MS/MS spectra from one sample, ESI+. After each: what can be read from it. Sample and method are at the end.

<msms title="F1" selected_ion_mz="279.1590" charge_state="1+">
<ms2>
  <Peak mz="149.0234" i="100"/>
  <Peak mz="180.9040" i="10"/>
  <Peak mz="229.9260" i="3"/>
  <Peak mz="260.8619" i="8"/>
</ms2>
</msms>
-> C16H23O4+; most likely C16H22O4 as [M+H]+. No structure assigned. Class: Benzene and substituted derivatives. Retention 1.4 min.
Ranked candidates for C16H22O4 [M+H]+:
Dibutyl phthalate, CCCCOC(=O)c1ccccc1C(=O)OCCCC (30%)
MEHP, CCCCC(CC)COC(=O)c1ccccc1C(=O)O (11%)
Diisobutyl phthalate, CC(C)COC(=O)c1ccccc1C(=O)OCC(C)C (10%)
Octyl hydrogen phthalate, CCCCCCCCOC(=O)c1ccccc1C(=O)O (6%)
other (43%)
Annotated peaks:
149.0234 C8H5O3+

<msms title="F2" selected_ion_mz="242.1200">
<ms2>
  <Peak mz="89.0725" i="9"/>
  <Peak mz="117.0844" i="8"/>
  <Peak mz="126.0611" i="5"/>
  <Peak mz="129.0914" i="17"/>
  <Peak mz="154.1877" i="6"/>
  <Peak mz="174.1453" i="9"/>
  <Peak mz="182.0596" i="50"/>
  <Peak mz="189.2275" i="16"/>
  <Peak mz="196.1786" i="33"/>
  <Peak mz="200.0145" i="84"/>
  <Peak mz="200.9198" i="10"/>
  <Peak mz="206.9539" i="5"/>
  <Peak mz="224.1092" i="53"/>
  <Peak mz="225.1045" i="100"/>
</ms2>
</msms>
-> Ion formula probably C12H20NO2S+. This scan alone may not settle the call. Much of the strong signal is not assigned to this ion. Retention 1.6 min.

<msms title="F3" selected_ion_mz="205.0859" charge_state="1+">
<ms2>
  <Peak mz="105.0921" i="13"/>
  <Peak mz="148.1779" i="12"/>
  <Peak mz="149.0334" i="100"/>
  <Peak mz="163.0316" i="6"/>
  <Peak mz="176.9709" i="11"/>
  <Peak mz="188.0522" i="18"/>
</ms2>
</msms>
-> Ion formula probably C12H13O3+. This scan alone may not settle the call. Much of the strong signal is not assigned to this ion. Retention 1.8 min.

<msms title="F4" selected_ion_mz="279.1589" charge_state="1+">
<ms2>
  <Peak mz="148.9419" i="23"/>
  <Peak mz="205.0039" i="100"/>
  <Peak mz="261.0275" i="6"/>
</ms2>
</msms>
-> Ion formula probably C16H23O4+. Much of the strong signal is not assigned to this ion. Retention 1.8 min.

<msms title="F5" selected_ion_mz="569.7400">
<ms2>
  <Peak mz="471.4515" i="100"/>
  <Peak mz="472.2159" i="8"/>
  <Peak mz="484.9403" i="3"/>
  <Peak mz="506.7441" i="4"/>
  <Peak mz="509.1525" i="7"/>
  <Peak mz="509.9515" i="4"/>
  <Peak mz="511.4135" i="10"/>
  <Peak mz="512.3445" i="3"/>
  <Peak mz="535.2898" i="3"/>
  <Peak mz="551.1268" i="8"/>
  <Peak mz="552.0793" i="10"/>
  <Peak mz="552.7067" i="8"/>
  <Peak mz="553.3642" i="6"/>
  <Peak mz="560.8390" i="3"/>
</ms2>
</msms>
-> Likely inorganic or metal-containing ion. This scan alone may not settle the call. Retention 1.9 min.

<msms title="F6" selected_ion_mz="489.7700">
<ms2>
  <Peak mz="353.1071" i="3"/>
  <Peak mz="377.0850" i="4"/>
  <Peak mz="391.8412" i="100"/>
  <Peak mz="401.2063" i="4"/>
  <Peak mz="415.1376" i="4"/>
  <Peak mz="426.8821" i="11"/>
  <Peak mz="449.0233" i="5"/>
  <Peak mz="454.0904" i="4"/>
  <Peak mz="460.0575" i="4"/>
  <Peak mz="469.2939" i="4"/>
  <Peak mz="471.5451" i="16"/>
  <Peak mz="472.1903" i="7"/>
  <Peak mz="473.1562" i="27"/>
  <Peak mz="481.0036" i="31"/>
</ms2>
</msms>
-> Likely inorganic or metal-containing ion. This scan alone may not settle the call. Retention 1.9 min.

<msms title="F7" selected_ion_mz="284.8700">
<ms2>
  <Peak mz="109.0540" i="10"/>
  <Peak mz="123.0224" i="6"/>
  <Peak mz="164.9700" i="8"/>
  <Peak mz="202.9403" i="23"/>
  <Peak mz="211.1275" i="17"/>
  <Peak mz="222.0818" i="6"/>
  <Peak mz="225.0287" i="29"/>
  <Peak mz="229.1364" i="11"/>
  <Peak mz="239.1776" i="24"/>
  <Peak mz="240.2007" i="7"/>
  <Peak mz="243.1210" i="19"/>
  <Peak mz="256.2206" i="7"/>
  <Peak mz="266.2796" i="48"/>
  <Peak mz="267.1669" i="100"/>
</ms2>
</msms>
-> Likely inorganic or metal-containing ion. This scan alone may not settle the call. Retention 2.0 min.

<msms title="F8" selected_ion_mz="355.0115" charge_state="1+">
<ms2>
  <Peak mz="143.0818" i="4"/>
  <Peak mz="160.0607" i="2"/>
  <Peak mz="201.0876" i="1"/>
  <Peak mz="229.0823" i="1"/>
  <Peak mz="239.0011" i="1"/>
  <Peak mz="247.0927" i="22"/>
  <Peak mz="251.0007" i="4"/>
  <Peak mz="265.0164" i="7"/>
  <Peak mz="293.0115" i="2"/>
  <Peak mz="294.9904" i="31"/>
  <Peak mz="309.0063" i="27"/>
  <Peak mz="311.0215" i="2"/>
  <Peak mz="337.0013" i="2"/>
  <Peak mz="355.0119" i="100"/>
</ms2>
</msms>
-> Mass differences fit CH2O2 to 309.0063, C2H4O2 to 294.9904. Fragments with one fitting formula: 143.0818 C6H11N2O2+. Retention 2.1 min.

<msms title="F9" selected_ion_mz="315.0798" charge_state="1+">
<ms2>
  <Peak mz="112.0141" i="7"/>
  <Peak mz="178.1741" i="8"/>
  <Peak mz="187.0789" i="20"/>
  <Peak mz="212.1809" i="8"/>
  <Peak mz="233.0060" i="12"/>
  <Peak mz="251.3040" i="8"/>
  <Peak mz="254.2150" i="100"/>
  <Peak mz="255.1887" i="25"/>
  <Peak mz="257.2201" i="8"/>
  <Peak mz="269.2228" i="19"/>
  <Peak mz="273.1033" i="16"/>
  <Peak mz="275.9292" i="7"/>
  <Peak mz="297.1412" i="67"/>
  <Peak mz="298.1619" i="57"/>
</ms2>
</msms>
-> Ion formula probably C10H16N2NaO8+. Another ion of the same compound would help confirm this. Much of the strong signal is not assigned to this ion. Retention 2.2 min.

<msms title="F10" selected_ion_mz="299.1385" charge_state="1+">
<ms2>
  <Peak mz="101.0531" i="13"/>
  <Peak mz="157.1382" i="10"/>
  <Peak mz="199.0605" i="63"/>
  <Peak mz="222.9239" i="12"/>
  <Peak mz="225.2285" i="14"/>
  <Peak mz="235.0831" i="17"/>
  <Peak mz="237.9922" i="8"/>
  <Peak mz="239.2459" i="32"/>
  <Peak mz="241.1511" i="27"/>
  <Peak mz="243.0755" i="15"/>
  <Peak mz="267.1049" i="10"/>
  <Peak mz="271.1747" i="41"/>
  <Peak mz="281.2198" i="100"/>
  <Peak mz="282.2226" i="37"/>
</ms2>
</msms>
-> Ion formula probably C17H19N2O3+. This scan alone may not settle the call. Much of the strong signal is not assigned to this ion. Retention 2.4 min.

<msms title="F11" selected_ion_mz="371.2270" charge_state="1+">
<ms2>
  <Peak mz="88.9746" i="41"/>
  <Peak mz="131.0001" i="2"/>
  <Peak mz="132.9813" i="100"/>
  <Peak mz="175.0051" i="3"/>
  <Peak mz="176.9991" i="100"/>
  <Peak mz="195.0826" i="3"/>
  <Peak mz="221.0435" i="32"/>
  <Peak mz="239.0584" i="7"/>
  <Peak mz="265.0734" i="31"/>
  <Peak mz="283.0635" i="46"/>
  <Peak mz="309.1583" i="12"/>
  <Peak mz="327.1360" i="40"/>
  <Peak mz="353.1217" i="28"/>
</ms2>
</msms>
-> Ion formula C16H35O9+; adduct and structure open. This scan alone may not settle the call. Much of the strong signal is not assigned to this ion. Retention 2.5 min.

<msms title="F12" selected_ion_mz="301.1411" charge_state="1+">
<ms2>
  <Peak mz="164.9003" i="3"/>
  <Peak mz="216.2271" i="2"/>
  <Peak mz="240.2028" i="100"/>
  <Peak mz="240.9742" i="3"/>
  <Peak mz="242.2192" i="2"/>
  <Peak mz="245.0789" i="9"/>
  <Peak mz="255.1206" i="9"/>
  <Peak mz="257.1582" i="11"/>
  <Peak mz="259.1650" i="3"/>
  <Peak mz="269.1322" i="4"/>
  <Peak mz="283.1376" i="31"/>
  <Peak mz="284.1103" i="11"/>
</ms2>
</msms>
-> Ion formula probably C16H22NaO4+. Another ion of the same compound would help confirm this. Much of the strong signal is not assigned to this ion. Retention 2.6 min.

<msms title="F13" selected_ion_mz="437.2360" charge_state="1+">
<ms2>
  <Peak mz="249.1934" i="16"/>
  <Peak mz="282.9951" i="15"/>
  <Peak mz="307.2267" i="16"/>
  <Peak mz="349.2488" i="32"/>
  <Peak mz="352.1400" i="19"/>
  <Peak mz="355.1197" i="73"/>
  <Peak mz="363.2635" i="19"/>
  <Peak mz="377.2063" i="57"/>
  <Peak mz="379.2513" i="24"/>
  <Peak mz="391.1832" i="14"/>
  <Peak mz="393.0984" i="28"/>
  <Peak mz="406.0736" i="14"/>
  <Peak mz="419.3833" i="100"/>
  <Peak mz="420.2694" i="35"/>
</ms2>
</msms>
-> Ion formula probably C18H38NaO10+. Another ion of the same compound would help confirm this. Retention 2.6 min.

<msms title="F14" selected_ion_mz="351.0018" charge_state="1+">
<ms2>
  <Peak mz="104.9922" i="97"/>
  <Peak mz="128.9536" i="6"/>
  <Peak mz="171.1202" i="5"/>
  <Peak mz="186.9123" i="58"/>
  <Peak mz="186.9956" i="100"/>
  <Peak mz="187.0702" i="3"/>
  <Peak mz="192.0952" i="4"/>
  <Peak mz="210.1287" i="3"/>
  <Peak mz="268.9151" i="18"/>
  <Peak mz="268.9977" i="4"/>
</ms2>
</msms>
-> Reads as salt cluster ion (C8H12O8Na5+). Retention 2.7 min.

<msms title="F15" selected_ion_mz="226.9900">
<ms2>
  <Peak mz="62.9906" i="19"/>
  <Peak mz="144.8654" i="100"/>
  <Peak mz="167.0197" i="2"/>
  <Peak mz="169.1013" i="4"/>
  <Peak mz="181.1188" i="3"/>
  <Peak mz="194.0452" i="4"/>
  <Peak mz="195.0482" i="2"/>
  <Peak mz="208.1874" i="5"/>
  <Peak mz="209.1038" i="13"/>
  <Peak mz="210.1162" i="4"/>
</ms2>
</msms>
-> Likely inorganic or metal-containing ion. This scan alone may not settle the call. Retention 2.7 min.

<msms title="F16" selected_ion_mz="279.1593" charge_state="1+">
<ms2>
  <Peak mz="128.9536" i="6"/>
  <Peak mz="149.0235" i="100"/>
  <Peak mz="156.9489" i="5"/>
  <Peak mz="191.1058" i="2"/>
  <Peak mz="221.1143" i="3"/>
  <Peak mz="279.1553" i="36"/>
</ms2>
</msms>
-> C16H23O4+; most likely C16H22O4 as [M+H]+. No structure assigned. Class: Benzene and substituted derivatives. This scan alone may not settle the call. Retention 2.8 min.
Ranked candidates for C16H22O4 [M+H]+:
Dibutyl phthalate, CCCCOC(=O)c1ccccc1C(=O)OCCCC (27%)
Diisobutyl phthalate, CC(C)COC(=O)c1ccccc1C(=O)OCC(C)C (6%)
Octyl hydrogen phthalate, CCCCCCCCOC(=O)c1ccccc1C(=O)O (5%)
other (62%)
Annotated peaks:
149.0235 C8H5O3+

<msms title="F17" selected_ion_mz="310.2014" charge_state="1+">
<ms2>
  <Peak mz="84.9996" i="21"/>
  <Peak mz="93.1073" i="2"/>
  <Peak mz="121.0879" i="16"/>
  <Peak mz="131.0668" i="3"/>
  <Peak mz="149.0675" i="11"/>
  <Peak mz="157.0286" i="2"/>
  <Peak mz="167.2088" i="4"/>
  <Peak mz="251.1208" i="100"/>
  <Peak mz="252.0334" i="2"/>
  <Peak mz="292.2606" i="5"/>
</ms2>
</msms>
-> Ion formula probably C17H28NO4+. This scan alone may not settle the call. Much of the strong signal is not assigned to this ion. Retention 2.8 min.

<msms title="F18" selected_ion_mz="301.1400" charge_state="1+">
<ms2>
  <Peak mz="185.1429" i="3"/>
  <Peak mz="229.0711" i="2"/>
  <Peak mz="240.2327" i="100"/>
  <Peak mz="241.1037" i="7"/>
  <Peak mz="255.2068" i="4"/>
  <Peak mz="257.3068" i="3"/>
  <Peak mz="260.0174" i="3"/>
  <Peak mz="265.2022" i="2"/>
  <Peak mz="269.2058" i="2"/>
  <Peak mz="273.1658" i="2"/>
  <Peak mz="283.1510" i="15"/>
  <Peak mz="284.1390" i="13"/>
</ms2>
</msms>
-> Ion formula probably C16H22NaO4+. This scan alone may not settle the call. Much of the strong signal is not assigned to this ion. Retention 3.0 min.

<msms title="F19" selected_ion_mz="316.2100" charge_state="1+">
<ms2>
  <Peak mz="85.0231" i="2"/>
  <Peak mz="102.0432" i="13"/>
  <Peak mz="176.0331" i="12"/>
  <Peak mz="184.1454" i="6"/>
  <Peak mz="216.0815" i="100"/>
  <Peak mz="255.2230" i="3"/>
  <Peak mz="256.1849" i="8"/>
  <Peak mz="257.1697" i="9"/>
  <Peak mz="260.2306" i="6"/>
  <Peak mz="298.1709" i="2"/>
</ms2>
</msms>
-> Ion formula C16H30NO5+; adduct and structure open. This scan alone may not settle the call. Much of the strong signal is not assigned to this ion. Retention 3.1 min.

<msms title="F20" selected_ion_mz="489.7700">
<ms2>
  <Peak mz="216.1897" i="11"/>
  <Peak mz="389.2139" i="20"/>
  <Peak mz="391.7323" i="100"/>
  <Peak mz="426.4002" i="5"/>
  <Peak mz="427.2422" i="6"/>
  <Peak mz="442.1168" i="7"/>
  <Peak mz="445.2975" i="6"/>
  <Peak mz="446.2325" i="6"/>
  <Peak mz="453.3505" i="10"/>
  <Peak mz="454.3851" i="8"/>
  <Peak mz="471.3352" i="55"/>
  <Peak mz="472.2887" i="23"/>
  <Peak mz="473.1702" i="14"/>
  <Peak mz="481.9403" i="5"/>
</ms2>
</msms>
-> Likely inorganic or metal-containing ion. This scan alone may not settle the call. Retention 3.3 min.

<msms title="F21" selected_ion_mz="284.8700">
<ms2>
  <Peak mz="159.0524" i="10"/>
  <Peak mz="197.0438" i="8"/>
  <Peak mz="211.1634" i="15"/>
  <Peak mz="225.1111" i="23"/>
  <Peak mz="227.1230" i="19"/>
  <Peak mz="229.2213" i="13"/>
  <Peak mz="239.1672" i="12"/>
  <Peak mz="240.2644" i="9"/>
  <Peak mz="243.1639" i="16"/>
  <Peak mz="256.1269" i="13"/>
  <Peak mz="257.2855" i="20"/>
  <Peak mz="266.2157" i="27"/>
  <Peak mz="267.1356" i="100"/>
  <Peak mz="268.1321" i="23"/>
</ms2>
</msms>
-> Likely inorganic or metal-containing ion. This scan alone may not settle the call. Retention 3.3 min.

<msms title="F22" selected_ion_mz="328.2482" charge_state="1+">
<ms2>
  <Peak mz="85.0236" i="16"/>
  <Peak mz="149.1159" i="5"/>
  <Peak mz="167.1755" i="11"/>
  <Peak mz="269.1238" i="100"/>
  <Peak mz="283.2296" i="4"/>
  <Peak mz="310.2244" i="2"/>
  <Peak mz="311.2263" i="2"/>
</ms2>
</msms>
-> Ion formula C18H34NO4+; adduct and structure open. This scan alone may not settle the call. Much of the strong signal is not assigned to this ion. Retention 3.4 min.

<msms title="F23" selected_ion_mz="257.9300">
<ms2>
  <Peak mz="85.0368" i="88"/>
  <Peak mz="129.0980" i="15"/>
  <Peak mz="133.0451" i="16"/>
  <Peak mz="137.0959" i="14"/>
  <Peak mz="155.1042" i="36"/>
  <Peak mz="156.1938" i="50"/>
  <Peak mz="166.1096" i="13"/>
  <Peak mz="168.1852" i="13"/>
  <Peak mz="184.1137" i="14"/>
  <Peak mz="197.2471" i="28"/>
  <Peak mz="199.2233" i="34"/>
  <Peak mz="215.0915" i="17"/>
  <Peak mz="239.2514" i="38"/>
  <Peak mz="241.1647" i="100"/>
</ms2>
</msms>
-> Not annotated. Retention 3.5 min.

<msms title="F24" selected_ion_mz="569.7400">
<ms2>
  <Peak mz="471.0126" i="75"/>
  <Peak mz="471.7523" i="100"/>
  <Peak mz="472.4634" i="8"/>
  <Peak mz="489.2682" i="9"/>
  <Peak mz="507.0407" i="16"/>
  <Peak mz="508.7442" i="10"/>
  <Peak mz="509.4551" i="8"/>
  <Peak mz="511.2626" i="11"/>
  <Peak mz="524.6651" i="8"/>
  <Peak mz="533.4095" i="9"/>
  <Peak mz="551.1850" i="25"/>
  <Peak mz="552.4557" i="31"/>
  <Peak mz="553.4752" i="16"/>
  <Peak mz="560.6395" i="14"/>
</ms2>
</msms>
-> Likely inorganic or metal-containing ion. This scan alone may not settle the call. Retention 3.5 min.

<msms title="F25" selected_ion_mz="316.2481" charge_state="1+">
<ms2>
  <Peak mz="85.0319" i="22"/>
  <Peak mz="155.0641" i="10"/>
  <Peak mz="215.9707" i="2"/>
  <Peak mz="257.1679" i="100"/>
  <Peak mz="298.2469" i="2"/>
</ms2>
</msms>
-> Ion formula C17H34NO4+; adduct and structure open. Much of the strong signal is not assigned to this ion. Retention 3.5 min.

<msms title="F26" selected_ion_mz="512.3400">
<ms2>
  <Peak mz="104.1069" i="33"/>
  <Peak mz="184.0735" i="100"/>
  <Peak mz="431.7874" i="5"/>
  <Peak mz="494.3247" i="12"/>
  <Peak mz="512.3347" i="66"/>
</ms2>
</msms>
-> Tentative formulas, best first: C28H50NO5S+ (score 0.23, explains 67%). Fragments with one fitting formula: 104.1069 C5H14NO+. Possible markers: 104.1069 (choline). Retention 3.5 min.

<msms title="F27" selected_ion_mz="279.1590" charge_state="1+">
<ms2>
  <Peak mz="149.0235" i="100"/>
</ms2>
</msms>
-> C16H23O4+; most likely C16H22O4 as [M+H]+. No structure assigned. Class: Benzene and substituted derivatives. This scan alone may not settle the call. Retention 3.6 min.
Ranked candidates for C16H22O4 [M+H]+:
Dibutyl phthalate, CCCCOC(=O)c1ccccc1C(=O)OCCCC (21%)
Diisobutyl phthalate, CC(C)COC(=O)c1ccccc1C(=O)OCC(C)C (6%)
Octyl hydrogen phthalate, CCCCCCCCOC(=O)c1ccccc1C(=O)O (5%)
other (68%)
Annotated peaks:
149.0235 C8H5O3+

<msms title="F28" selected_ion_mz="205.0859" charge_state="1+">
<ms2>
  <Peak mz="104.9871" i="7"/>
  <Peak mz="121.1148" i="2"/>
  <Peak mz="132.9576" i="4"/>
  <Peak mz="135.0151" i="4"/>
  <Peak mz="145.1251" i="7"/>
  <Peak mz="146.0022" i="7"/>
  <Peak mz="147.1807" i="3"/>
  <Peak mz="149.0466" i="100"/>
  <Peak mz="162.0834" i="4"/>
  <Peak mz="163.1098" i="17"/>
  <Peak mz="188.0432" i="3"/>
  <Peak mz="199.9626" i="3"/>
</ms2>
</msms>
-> Ion formula probably C12H13O3+. This scan alone may not settle the call. Much of the strong signal is not assigned to this ion. Retention 3.6 min.

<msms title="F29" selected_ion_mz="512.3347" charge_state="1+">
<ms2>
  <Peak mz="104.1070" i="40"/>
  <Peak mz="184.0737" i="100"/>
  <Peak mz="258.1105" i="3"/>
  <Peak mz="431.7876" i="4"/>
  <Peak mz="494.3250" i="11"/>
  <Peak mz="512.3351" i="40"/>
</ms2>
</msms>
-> A weak lead: LPC 16:0;O, C24H50NO8P, [M+H]+. Retention 3.7 min.
Annotated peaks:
512.3351 C24H51NO8P+ (precursor)
494.3250 C24H49NO7P+
184.0737 C5H15NO4P+
104.1070 C5H14NO+

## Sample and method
Organism or sample type: Homo sapiens
Acquired on: LTQ Velos ETD
Preparation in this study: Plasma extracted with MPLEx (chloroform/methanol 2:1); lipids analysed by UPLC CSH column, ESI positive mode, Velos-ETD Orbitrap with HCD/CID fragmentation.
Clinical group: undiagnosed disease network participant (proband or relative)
Method: LC-MS/MS lipidomics, positive mode
Material: blood plasma
Data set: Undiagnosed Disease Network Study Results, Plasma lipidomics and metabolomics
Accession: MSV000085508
